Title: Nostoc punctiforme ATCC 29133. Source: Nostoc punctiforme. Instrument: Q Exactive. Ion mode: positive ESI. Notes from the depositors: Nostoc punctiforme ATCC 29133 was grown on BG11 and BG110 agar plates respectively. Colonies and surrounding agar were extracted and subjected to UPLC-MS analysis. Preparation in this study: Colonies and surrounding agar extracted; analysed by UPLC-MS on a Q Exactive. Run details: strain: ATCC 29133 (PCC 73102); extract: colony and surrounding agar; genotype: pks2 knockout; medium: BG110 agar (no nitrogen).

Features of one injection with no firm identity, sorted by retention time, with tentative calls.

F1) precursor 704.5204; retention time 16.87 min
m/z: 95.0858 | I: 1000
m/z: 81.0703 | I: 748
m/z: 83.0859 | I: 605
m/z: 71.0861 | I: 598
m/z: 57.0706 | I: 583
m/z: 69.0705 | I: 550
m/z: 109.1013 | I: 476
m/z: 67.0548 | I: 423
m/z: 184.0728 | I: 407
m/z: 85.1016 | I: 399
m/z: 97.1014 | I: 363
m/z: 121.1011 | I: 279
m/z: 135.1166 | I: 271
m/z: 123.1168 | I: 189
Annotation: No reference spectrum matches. No formula scored well. Low-mass fragments fit 123.1168 C9H15+, 121.1011 C9H13+, 109.1013 C8H13+, 97.1014 C7H13+, 95.0858 C7H11+, 85.1016 C6H13+, 83.0859 C6H11+, 81.0703 C6H9+, 71.0861 C5H11+, 69.0705 C5H9+, 67.0548 C5H7+, 57.0706 C4H9+.

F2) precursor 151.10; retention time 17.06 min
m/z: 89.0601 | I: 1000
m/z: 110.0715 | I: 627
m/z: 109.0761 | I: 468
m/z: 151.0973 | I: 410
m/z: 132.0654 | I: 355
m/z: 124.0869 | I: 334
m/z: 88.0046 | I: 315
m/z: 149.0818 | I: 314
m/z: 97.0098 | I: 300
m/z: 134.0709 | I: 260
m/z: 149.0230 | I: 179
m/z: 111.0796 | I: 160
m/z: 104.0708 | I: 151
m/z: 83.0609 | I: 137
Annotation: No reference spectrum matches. No formula scored well. Low-mass fragments fit 110.0715 C5H8N3+, 83.0609 C4H7N2+. Often a marker: 110.0715 (histidine immonium); isomers are possible.

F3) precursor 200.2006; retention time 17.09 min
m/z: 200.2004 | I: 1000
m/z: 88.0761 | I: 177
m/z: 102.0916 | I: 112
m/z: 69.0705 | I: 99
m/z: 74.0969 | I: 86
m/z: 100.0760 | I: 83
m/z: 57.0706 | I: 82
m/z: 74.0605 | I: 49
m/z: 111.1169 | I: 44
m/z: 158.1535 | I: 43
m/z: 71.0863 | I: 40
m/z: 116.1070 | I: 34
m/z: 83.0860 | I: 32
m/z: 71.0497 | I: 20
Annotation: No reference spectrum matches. No formula scored well. Low-mass fragments fit 116.1070 C6H14NO+, 111.1169 C8H15+, 102.0916 C5H12NO+, 100.0760 C5H10NO+, 88.0761 C4H10NO+, 83.0860 C6H11+, 74.0969 C4H12N+, 74.0605 C3H8NO+, 71.0863 C5H11+, 71.0497 C4H7O+, 69.0705 C5H9+, 57.0706 C4H9+.

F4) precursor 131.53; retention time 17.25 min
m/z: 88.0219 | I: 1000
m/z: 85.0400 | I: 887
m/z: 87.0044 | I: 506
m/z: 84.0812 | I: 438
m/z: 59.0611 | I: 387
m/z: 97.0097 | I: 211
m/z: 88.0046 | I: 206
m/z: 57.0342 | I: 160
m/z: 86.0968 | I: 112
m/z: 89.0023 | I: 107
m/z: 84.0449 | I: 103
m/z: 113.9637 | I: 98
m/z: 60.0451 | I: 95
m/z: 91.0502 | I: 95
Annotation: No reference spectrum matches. No formula scored well.

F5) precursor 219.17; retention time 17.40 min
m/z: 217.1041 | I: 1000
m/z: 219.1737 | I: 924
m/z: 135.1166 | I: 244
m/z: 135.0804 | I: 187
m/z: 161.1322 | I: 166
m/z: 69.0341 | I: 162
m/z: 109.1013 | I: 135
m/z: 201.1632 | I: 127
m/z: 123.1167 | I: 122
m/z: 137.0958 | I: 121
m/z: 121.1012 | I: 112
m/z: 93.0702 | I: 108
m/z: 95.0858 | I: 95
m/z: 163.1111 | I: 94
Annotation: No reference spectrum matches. No formula scored well. Low-mass fragments fit 123.1167 C9H15+.

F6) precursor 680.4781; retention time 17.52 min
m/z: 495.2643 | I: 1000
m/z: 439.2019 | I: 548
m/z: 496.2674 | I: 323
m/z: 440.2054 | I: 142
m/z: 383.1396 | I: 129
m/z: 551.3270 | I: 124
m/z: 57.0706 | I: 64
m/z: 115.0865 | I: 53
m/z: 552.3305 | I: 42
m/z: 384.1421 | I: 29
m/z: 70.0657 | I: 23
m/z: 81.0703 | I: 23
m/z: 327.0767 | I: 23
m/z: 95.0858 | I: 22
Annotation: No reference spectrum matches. No formula scored well. Low-mass fragments fit 115.0865 C5H11N2O+, 57.0706 C4H9+.

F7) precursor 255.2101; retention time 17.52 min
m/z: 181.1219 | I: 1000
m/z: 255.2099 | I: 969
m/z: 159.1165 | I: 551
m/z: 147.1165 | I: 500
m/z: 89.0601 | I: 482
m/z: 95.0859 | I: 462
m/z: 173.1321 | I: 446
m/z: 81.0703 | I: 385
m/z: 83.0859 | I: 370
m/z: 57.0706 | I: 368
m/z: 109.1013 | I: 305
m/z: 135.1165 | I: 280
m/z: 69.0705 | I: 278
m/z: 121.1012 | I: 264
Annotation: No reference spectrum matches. No formula scored well. Low-mass fragments fit 121.1012 C9H13+, 109.1013 C8H13+, 95.0859 C7H11+, 83.0859 C6H11+, 81.0703 C6H9+, 69.0705 C5H9+, 57.0706 C4H9+.

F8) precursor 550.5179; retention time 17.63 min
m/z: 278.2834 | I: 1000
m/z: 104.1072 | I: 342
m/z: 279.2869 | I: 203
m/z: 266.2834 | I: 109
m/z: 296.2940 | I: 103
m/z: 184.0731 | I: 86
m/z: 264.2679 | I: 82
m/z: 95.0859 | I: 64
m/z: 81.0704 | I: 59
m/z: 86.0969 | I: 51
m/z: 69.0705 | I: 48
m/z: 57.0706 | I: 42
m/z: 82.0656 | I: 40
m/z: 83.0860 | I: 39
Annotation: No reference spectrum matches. No formula scored well. Low-mass fragments fit 104.1072 C5H14NO+, 95.0859 C7H11+, 86.0969 C5H12N+, 81.0704 C6H9+. Often a marker: 104.1072 (choline); isomers are possible.

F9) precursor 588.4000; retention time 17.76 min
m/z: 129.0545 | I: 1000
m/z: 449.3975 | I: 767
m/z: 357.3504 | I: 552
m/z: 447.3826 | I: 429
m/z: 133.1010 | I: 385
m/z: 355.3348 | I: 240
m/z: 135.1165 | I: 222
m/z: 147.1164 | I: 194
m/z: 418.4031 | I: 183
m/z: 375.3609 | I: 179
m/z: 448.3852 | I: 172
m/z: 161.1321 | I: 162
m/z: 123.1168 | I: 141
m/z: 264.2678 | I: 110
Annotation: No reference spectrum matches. No formula scored well. Low-mass fragments fit 123.1168 C9H15+.

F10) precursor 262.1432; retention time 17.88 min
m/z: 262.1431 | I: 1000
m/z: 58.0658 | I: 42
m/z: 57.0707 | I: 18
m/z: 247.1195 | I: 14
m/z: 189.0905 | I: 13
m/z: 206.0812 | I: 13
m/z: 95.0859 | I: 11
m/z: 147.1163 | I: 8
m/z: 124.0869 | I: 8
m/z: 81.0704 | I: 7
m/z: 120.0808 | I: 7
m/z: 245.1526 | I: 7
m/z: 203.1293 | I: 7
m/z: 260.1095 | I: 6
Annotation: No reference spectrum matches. No formula scored well. Low-mass fragments fit 124.0869 C6H10N3+, 120.0808 C8H10N+, 95.0859 C7H11+, 81.0704 C6H9+, 58.0658 C3H8N+. Often a marker: 120.0808 (phenylalanine immonium); isomers are possible.

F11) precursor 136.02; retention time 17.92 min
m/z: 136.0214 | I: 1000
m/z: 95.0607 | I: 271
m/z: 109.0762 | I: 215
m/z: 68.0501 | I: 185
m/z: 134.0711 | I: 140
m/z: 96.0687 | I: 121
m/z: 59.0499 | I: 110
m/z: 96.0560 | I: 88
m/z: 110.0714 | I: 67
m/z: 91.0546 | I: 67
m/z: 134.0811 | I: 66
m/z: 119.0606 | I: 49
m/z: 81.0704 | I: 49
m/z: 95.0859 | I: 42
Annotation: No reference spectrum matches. No formula scored well. Low-mass fragments fit 59.0499 C3H7O+.

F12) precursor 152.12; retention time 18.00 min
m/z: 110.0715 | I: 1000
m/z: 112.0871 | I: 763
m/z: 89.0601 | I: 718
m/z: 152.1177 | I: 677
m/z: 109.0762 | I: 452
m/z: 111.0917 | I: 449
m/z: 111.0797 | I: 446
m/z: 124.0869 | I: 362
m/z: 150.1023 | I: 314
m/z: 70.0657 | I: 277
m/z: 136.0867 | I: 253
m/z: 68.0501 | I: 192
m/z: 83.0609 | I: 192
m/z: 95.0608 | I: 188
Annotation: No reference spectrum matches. No formula scored well. Low-mass fragments fit 124.0869 C6H10N3+, 112.0871 C5H10N3+, 111.0917 C6H11N2+, 110.0715 C5H8N3+, 109.0762 C6H9N2+, 95.0608 C5H7N2+, 83.0609 C4H7N2+, 70.0657 C4H8N+, 68.0501 C4H6N+. Often a marker: 110.0715 (histidine immonium), 70.0657 (proline immonium); isomers are possible.

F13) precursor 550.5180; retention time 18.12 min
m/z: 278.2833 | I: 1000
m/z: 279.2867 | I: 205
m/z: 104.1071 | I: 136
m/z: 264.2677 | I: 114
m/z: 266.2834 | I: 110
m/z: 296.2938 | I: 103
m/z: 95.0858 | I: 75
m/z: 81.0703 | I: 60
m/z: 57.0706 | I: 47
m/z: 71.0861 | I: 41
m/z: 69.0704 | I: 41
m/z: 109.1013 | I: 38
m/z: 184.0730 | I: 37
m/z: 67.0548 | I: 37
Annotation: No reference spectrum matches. No formula scored well. Low-mass fragments fit 104.1071 C5H14NO+, 95.0858 C7H11+, 81.0703 C6H9+.

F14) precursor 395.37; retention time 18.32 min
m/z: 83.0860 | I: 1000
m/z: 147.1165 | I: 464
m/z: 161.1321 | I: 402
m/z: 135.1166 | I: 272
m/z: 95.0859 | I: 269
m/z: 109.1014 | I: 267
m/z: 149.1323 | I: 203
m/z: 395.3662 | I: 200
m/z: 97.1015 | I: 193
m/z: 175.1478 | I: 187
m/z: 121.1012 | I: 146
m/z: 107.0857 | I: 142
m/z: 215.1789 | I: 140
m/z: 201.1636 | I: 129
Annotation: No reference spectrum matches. No formula scored well. Low-mass fragments fit 121.1012 C9H13+, 109.1014 C8H13+, 107.0857 C8H11+, 97.1015 C7H13+, 95.0859 C7H11+, 83.0860 C6H11+.

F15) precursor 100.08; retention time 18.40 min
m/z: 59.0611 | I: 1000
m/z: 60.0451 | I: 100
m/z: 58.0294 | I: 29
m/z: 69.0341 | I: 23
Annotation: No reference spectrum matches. No formula scored well.

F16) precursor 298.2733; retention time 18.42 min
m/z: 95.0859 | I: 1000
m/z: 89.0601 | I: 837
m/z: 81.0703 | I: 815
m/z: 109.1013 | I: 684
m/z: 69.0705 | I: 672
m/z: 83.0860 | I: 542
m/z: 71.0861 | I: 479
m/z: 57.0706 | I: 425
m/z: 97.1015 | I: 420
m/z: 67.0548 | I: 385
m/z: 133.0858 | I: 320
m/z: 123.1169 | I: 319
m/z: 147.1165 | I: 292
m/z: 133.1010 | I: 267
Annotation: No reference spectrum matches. No formula scored well. Low-mass fragments fit 123.1169 C9H15+, 109.1013 C8H13+, 97.1015 C7H13+, 95.0859 C7H11+, 89.0601 C4H9O2+, 83.0860 C6H11+, 81.0703 C6H9+, 71.0861 C5H11+, 69.0705 C5H9+, 67.0548 C5H7+, 57.0706 C4H9+. Often a marker: 89.0601 (polyethylene glycol unit); isomers are possible.

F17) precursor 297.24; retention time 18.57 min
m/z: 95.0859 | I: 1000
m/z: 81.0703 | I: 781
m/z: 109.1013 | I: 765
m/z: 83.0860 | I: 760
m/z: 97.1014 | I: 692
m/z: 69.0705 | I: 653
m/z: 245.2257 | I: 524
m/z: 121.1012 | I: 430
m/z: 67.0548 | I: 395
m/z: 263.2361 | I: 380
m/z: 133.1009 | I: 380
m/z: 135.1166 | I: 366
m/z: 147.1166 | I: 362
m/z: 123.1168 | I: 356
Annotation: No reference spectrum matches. No formula scored well. Low-mass fragments fit 97.1014 C7H13+, 95.0859 C7H11+, 83.0860 C6H11+, 81.0703 C6H9+, 69.0705 C5H9+, 67.0548 C5H7+.

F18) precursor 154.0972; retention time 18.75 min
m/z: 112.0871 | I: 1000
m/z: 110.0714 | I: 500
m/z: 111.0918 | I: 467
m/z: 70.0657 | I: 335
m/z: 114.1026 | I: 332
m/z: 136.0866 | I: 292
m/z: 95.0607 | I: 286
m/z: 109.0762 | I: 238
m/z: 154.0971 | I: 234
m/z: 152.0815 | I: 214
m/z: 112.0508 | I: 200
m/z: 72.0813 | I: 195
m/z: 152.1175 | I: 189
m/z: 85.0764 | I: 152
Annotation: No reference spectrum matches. No formula scored well. Low-mass fragments fit 114.1026 C5H12N3+, 112.0871 C5H10N3+, 112.0508 C4H6N3O+, 111.0918 C6H11N2+, 110.0714 C5H8N3+, 109.0762 C6H9N2+, 95.0607 C5H7N2+, 85.0764 C4H9N2+, 72.0813 C4H10N+, 70.0657 C4H8N+. Often a marker: 110.0714 (histidine immonium), 70.0657 (proline immonium); isomers are possible.

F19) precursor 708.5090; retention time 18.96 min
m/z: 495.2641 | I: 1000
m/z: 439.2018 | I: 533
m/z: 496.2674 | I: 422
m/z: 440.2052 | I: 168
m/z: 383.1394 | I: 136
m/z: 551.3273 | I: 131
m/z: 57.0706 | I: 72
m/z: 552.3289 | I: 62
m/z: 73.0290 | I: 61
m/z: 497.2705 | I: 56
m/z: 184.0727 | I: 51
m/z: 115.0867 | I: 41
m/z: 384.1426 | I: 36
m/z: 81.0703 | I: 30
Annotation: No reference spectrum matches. No formula scored well. Low-mass fragments fit 73.0290 C3H5O2+, 57.0706 C4H9+.

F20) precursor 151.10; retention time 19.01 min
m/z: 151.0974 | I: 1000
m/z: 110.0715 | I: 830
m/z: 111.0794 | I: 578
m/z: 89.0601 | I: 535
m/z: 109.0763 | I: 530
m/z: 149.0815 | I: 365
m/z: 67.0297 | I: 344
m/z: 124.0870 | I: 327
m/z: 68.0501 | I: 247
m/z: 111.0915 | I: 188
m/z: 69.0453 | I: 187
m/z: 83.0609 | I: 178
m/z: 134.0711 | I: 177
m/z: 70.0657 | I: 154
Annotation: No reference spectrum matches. No formula scored well. Low-mass fragments fit 110.0715 C5H8N3+, 109.0763 C6H9N2+, 83.0609 C4H7N2+, 70.0657 C4H8N+, 69.0453 C3H5N2+, 68.0501 C4H6N+, 67.0297 C3H3N2+. Often a marker: 110.0715 (histidine immonium), 70.0657 (proline immonium); isomers are possible.

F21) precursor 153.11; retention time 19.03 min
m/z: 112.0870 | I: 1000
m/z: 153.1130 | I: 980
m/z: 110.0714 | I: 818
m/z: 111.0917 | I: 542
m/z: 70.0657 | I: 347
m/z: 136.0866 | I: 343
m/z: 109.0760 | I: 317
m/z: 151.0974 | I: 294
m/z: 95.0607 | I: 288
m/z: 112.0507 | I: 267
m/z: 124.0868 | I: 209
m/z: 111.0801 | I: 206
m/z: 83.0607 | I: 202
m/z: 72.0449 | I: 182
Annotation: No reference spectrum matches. No formula scored well. Low-mass fragments fit 70.0657 C4H8N+. Often a marker: 70.0657 (proline immonium); isomers are possible.

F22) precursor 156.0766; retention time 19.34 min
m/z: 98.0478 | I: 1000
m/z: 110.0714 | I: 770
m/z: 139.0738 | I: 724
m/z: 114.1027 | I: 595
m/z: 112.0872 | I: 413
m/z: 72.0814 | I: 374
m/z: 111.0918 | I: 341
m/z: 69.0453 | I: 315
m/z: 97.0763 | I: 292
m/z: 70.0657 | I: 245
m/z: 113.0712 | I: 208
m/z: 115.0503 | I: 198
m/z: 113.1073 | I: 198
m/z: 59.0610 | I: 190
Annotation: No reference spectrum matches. No formula scored well. Low-mass fragments fit 115.0503 C4H7N2O2+, 113.0712 C5H9N2O+, 112.0872 C5H10N3+, 110.0714 C5H8N3+, 97.0763 C5H9N2+, 72.0814 C4H10N+, 70.0657 C4H8N+, 69.0453 C3H5N2+, 59.0610 C2H7N2+. Often a marker: 110.0714 (histidine immonium), 70.0657 (proline immonium); isomers are possible.

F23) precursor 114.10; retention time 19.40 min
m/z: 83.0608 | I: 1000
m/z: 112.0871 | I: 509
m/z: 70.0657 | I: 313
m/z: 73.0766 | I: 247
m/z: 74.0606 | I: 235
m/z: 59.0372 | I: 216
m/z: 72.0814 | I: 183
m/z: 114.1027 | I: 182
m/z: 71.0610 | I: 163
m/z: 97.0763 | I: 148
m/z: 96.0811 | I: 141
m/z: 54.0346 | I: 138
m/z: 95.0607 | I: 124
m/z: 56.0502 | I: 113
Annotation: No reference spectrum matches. No formula scored well.

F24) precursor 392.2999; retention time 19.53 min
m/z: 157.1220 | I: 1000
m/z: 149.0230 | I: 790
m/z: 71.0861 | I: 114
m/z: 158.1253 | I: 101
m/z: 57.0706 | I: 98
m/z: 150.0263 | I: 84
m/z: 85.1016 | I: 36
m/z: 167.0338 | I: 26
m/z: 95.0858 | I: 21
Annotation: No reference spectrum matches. No formula scored well. Low-mass fragments fit 71.0861 C5H11+, 57.0706 C4H9+.

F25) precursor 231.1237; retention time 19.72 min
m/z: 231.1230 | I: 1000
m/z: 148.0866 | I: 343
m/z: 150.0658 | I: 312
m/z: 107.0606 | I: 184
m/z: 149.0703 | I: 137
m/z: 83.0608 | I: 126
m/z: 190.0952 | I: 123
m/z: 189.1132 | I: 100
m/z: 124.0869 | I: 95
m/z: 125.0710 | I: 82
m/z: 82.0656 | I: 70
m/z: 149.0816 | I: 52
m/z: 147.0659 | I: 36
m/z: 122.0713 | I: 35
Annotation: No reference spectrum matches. No formula scored well. Low-mass fragments fit 149.0816 C6H13O4+, 147.0659 C6H11O4+, 125.0710 C6H9N2O+, 124.0869 C6H10N3+, 122.0713 C6H8N3+, 107.0606 C6H7N2+, 83.0608 C4H7N2+, 82.0656 C5H8N+.

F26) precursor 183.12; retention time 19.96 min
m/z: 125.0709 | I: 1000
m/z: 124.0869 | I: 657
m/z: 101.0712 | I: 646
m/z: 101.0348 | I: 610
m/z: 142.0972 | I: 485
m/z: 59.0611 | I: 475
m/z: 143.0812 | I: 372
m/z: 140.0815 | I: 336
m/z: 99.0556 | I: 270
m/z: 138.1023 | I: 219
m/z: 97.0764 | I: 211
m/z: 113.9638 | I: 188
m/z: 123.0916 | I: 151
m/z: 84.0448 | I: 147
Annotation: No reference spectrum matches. No formula scored well. Low-mass fragments fit 101.0712 C4H9N2O+.

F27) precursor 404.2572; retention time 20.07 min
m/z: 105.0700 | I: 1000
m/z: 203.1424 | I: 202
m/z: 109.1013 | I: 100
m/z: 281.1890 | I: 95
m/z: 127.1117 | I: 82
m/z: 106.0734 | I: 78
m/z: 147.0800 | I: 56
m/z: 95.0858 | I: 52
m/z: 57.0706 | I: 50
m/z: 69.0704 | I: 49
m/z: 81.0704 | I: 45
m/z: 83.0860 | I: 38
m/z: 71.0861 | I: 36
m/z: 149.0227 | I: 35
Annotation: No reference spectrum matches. No formula scored well. Low-mass fragments fit 127.1117 C8H15O+, 109.1013 C8H13+, 105.0700 C8H9+, 95.0858 C7H11+, 57.0706 C4H9+.

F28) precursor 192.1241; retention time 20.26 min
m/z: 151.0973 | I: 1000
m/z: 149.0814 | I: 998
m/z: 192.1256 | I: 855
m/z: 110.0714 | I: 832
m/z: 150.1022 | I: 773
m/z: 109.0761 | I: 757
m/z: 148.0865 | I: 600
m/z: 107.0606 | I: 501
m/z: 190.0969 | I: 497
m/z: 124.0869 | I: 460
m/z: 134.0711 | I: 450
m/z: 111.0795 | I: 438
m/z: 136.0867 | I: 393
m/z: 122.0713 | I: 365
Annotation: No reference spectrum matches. No formula scored well. Low-mass fragments fit 151.0973 C6H15O4+, 149.0814 C6H13O4+, 124.0869 C6H10N3+, 122.0713 C6H8N3+, 110.0714 C5H8N3+, 109.0761 C6H9N2+, 107.0606 C6H7N2+. Often a marker: 110.0714 (histidine immonium); isomers are possible.

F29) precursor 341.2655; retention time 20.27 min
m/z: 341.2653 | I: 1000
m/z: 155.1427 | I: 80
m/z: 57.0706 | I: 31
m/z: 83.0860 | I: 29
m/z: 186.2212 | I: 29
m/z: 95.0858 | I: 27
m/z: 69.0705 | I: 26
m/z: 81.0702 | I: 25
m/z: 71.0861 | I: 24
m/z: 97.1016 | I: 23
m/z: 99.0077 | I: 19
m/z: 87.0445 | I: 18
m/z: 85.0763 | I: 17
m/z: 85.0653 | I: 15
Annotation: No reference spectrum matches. No formula scored well. Low-mass fragments fit 99.0077 C4H3O3+, 97.1016 C7H13+, 95.0858 C7H11+, 87.0445 C4H7O2+, 85.0763 C4H9N2+, 85.0653 C5H9O+, 83.0860 C6H11+, 81.0702 C6H9+, 71.0861 C5H11+, 69.0705 C5H9+, 57.0706 C4H9+.
